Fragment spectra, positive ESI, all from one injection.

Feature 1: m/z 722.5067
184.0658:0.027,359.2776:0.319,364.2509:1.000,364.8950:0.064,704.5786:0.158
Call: Ion formula C41H73NO7P+; adduct and structure open. A better scan would help confirm this. (p = 0.96). It comes off at 2387 s.

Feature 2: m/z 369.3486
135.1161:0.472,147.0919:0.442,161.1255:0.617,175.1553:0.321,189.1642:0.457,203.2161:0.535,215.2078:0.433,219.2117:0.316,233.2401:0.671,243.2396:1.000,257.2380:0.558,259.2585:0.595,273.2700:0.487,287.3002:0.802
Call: Tentative composition C27H45+. A better scan would help confirm this. Some main peaks are unassigned, so the spectrum may be mixed. It comes off at 2409 s.

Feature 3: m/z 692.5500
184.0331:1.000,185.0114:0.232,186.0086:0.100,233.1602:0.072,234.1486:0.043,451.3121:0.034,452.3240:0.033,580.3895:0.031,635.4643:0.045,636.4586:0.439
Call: Tentative composition C38H79NO7P+. A better scan would help confirm this. Some main peaks are unassigned, so the spectrum may be mixed. It comes off at 2420 s.

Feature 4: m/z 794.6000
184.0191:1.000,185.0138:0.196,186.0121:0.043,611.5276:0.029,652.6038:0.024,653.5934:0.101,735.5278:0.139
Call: Ion formula C46H85NO7P+; adduct and structure open. A better scan would help confirm this. Some main peaks are unassigned, so the spectrum may be mixed. It comes off at 2433 s.

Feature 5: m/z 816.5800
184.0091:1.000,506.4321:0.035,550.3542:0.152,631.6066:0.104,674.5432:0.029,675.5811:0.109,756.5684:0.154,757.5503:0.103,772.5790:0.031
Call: Tentative composition C46H84NNaO7P+. This ion alone may not settle the call. It comes off at 2442 s.

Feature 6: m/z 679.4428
184.0719:0.079,399.1327:0.084 C22H24O5P+,455.1945:0.515 C26H32O5P+,459.2620:0.027,511.2571:1.000 C30H40O5P+,567.3192:0.812 C34H48O5P+,623.3808:0.877 C38H56O5P+,679.4431:0.428 C42H64O5P+ (precursor)
Call: Likely formula C42H63O5P ([M+H]+, ion C42H64O5P+). (p = 0.81). It comes off at 2456 s.

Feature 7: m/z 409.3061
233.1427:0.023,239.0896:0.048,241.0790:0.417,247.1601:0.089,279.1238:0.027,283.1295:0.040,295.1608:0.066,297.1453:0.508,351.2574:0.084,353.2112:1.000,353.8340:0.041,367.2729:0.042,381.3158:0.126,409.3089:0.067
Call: Tentative composition C28H41O2+. A better scan would help confirm this. Some main peaks are unassigned, so the spectrum may be mixed. It comes off at 2462 s.

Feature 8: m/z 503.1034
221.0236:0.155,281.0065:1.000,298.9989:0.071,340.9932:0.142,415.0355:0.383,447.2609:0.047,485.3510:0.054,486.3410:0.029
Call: Reads as siloxane background ion. A better scan would help confirm this. (p = 0.93). It comes off at 2465 s.

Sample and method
Species: Homo sapiens
Mass spectrometer: LTQ Orbitrap Velos
Study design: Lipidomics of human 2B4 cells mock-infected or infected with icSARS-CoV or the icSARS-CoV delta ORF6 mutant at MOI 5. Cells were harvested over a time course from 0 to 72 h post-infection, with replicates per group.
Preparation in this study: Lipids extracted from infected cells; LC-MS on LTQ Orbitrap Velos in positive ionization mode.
Run details: material: cells; dose: MOI 5; treatment: icSARS-CoV infection; time: 24 h post-infection; method: lipidomics, positive ionization, LTQ Orbitrap Velos; strain: 2B4
Project: Lipidomics charactarization of SARS infected 2B4 cells positive ionization
Repository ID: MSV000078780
